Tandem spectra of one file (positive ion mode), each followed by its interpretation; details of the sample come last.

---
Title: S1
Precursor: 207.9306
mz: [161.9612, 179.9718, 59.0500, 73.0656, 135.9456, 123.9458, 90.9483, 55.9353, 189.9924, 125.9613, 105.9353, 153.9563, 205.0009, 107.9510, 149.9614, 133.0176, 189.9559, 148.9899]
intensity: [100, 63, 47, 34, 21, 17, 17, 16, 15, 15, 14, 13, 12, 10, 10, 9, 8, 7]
Likely inorganic or metal-containing ion. It comes off at 0.8 min.

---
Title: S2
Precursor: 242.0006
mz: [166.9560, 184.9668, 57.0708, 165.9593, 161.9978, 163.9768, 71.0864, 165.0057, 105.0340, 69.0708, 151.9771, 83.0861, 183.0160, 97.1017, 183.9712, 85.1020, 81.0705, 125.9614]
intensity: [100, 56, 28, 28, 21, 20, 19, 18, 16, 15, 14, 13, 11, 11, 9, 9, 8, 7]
No formula scored well. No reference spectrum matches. It comes off at 0.8 min.

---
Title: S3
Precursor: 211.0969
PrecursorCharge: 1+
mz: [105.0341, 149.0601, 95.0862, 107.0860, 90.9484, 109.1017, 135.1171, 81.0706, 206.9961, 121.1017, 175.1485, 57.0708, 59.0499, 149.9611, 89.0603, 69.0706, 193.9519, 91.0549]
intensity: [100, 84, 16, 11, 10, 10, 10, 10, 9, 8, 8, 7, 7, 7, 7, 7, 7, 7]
ann: ["C7H5O+ (C4H10O3 lost)", "C9H9O2+ (C2H6O2 lost)", "C7H11+ (C4H4O4 lost)", "C8H11+ (C3H4O4 lost)", null, "C8H13+ (C3H2O4 lost)", null, "C6H9+ (C5H6O4 lost)", null, "C9H13+ (C2H2O4 lost)", null, "C4H9+ (C7H6O4 lost)", "C3H7O+ (C8H8O3 lost)", null, "C4H9O2+ (C7H6O2 lost)", "C5H9+ (C6H6O4 lost)", null, "C7H7+ (C4H8O4 lost)"]
[M+H]+ of C11H14O4; best candidate, uncertain: 2-(2-Hydroxyethoxy)ethyl benzoate, O=C(OCCOCCO)c1ccccc1. It comes off at 0.8 min.
Candidates for C11H14O4 [M+H]+, with the chance of each: 64% 2-(2-Hydroxyethoxy)ethyl benzoate, O=C(OCCOCCO)c1ccccc1; 36% other

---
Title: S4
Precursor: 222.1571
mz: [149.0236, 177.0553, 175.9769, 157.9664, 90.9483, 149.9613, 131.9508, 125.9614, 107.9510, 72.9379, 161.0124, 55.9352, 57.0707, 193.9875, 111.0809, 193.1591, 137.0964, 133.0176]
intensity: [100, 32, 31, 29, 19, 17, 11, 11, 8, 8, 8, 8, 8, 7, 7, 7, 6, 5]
Ion formula probably C14H21O2+. The selected precursor is its M+1 isotope peak. It comes off at 0.8 min.

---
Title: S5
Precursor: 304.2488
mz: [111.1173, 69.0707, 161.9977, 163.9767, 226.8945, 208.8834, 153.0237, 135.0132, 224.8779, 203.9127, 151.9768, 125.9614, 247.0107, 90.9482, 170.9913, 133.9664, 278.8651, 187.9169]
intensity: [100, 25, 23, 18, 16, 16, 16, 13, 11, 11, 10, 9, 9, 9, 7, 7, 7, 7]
ann: ["C8H15+ (C8H19NO4 lost)", "C5H9+", null, null, null, null, null, null, null, null, null, null, null, null, null, null, null, null]
Ion formula probably C16H34NO4+. It comes off at 0.8 min.
Candidates for C16H30O4 [M+NH4]+, with the chance of each: 30% 2,2,4-Trimethyl-1,3-pentadienol diisobutyrate, CC(C)C(=O)OCC(C)(C)C(OC(=O)C(C)C)C(C)C; 4% 2,4,4-trimethylpentane-1,3-diyl bis(2-methylpropanoate), CC(C)C(=O)OCC(C)C(OC(=O)C(C)C)C(C)(C)C; 66% other

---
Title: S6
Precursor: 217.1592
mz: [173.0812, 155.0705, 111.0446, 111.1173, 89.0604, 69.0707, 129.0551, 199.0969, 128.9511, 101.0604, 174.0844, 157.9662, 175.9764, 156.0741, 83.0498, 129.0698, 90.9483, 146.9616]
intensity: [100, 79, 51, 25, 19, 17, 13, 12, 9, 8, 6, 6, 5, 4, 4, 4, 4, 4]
Ion formula probably C15H21O+. Some main peaks are unassigned, so the spectrum may be mixed. It comes off at 0.8 min.

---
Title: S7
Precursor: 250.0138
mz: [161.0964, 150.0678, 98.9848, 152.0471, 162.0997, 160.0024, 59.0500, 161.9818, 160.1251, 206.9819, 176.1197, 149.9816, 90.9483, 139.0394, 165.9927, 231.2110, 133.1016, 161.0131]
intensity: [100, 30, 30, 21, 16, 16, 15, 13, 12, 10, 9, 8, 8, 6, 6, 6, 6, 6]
Fragments with one fitting formula: 59.0500 C3H7O+. No formula scored well. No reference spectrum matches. It comes off at 0.9 min.

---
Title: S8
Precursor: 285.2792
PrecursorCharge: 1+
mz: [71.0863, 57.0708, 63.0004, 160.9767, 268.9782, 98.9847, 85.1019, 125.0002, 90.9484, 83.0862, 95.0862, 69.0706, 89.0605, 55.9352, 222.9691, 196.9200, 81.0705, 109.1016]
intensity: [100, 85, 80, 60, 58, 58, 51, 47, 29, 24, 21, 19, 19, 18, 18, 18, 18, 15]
Likely formula C18H36O2 ([M+H]+, ion C18H37O2+). It comes off at 0.9 min.

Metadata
Source given for the study: environmental samples
Method: amino acid targeted analysis
Material: fracking fluid
Data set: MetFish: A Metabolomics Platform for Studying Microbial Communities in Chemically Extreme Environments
